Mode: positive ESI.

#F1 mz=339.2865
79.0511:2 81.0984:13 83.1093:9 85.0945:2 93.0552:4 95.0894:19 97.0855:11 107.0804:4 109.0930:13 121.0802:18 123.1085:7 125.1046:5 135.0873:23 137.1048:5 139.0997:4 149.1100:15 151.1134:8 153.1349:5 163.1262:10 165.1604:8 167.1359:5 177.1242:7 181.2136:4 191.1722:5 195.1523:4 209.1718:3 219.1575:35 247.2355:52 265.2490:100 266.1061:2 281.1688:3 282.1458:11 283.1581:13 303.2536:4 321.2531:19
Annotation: Composition C21H39O3+; not identified further. This scan alone may not settle the call. Some main peaks are unassigned, so the spectrum may be mixed. tR 18.2 min.

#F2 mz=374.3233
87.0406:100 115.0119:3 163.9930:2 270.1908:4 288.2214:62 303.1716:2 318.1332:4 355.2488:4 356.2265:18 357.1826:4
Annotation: Ion formula probably C21H44NO4+. This scan alone may not settle the call. Some main peaks are unassigned, so the spectrum may be mixed. tR 17.9 min.

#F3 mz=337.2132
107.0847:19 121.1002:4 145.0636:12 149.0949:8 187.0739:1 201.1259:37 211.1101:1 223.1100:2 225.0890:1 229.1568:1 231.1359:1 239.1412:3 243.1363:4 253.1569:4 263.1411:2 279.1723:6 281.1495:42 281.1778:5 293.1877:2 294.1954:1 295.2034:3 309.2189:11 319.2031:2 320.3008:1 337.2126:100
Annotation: Precursor loses CO to 309.2189. Fragments with one fitting formula: 149.0949 C10H13O+, 121.1002 C9H13+, 107.0847 C8H11+. tR 17.8 min.

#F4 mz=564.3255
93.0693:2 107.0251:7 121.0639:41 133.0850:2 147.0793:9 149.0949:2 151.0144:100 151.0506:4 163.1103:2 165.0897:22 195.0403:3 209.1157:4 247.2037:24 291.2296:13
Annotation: Tentative formulas, best first: C27H51NO9P+ (98% of fragment height). If right, neutral C27H50NO9P, [M+H]+. If C27H51NO9P+: fragments: 291.2296 C19H31O2+, 247.2037 C17H27O+, 209.1157 C12H17O3+, 165.0897 C10H13O2+, 151.0506 C5H12O3P+, 151.0144 C4H8O4P+, 147.0793 C10H11O+, 121.0639 C8H9O+. tR 17.8 min.

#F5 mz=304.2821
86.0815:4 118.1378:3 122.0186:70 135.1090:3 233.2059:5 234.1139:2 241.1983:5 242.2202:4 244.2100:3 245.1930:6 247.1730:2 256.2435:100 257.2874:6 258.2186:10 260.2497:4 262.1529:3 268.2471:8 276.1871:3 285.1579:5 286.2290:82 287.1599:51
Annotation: Ion formula probably C17H38NO3+. This scan alone may not settle the call. Some main peaks are unassigned, so the spectrum may be mixed. tR 18.2 min.

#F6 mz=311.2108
199.0868:11[C10H16O2P+] 255.1488:100[C14H24O2P+]
Annotation: C18H32O2P+; most likely C18H31O2P as [M+H]+. No structure assigned. This scan alone may not settle the call. tR 17.3 min.
Structure candidates for C18H31O2P [M+H]+, most likely first: 11% CC(C)(C)c1cc(C(C)(C)C)c(OPO)c(C(C)(C)C)c1 (in silico); 89% none of these

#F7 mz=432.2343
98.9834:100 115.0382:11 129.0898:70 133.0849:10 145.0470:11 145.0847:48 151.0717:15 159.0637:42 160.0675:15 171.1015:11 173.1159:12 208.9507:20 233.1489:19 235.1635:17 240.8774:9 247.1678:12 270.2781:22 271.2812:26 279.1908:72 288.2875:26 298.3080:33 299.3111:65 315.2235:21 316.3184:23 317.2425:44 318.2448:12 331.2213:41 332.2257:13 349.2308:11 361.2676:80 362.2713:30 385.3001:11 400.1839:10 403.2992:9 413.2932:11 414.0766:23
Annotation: Ion formula probably C24H34NO6+. This scan alone may not settle the call. tR 18.0 min.

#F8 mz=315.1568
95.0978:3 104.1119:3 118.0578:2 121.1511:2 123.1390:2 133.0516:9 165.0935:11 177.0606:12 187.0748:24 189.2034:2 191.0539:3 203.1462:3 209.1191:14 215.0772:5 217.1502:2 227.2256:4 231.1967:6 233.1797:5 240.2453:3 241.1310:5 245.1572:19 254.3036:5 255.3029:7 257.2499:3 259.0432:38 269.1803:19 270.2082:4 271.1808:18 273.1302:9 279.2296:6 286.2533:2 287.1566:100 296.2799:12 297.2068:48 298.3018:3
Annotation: Ion formula probably C19H23O4+. This scan alone may not settle the call. tR 17.7 min.

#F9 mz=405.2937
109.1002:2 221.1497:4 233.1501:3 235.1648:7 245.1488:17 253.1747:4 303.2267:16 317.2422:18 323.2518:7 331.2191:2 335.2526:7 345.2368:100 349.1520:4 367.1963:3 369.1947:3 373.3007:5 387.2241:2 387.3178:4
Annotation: Tentative formulas, best first: C23H42NaO4+ (76% of fragment height). tR 17.6 min.

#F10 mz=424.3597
117.0901:4 133.0848:100 138.1836:4 142.8914:3 151.0947:6[C6H15O4+] 154.1306:4 177.1103:17 177.1260:22[C12H17O+] 178.1291:15 184.0721:3 187.1892:4 192.0769:19 195.1216:5[C8H19O5+] 224.9215:3 225.7491:3 238.7908:4 239.1469:28[C10H23O6+] 252.2665:32 257.2451:5 260.1714:7 270.2769:13 297.1478:6 298.1485:9 312.1299:4 312.1674:7 350.2401:3 353.1705:4 353.2035:5 354.1782:7 368.1487:5 368.2269:15 386.2613:4 398.3321:4 406.2763:20 407.2794:15 407.3317:12[C22H47O6+]
Annotation: Tentatively Laureth-5, CCCCCCCCCCCCOCCOCCOCCOCCOCCO or a related isomer (C22H46O6, [M+NH4]+). Likely class: Organooxygen compounds. tR 17.8 min.
Structure candidates for C22H46O6 [M+NH4]+, most likely first: 59% Laureth-5, CCCCCCCCCCCCOCCOCCOCCOCCOCCO; 3% CCCCCCCC(C)CCCOCCOCCOCCOCCOCCO; 38% none of these

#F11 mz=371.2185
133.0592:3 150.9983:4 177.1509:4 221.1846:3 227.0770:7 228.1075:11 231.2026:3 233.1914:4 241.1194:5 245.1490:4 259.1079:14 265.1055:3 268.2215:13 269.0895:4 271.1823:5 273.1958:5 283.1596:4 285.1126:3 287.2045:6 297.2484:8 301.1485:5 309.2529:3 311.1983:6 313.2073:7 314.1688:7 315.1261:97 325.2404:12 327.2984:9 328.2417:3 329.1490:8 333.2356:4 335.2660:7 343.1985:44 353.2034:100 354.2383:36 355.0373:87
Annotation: Ion formula probably C23H31O4+. Some main peaks are unassigned, so the spectrum may be mixed. tR 17.8 min.

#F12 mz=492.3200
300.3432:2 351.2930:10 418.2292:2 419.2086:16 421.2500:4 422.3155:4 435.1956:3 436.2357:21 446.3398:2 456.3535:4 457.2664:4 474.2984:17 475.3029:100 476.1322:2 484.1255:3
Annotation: Ion formula probably C28H47NO4P+. This scan alone may not settle the call. Some main peaks are unassigned, so the spectrum may be mixed. tR 17.7 min.

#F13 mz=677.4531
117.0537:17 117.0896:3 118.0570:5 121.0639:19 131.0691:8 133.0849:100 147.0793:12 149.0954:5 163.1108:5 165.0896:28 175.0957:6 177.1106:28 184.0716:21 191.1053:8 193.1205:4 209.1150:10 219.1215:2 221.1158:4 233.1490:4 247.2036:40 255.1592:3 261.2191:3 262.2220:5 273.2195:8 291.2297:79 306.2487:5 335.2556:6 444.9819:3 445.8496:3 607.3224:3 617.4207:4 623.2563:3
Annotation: Tentative formulas, best first: C34H65N2O11+ (97% of fragment height); C37H66NaO9+ (92% of fragment height). Fragments with one fitting formula: 163.1108 C11H15O+, 133.0849 C6H13O3+, 121.0639 C8H9O+, 117.0537 C5H9O3+. Often a marker: 133.0849 (polyethylene glycol unit); isomers are possible. tR 17.9 min.

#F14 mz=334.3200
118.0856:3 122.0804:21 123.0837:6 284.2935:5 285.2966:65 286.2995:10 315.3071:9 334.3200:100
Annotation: Fragments with one fitting formula: 122.0804 C4H12NO3+, 118.0856 C5H12NO2+. tR 17.5 min.

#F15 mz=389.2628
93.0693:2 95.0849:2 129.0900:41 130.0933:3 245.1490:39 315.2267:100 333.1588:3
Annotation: Tentative formulas, best first: C22H38NaO4+ (88% of fragment height). Fragments with one fitting formula: 129.0900 C7H13O2+. tR 18.2 min.

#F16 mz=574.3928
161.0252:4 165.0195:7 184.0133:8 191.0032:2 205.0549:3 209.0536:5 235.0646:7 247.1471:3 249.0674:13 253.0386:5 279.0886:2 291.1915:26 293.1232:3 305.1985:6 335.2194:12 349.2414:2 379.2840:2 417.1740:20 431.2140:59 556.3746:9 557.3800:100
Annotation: Ion formula probably C30H56NO9+. This scan alone may not settle the call. Some main peaks are unassigned, so the spectrum may be mixed. tR 17.6 min.

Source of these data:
Species: Homo sapiens
MS platform: LTQ Orbitrap Velos
Preparation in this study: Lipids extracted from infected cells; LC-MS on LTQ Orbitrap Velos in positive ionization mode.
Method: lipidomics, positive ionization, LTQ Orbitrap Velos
Time: 48 h post-infection
Material: cells
Dose: MOI 5
Treatment: icSARS-CoV delta ORF6 mutant infection
Strain: 2B4
Title: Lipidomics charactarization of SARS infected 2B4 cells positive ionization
Keywords: proteomics
Repository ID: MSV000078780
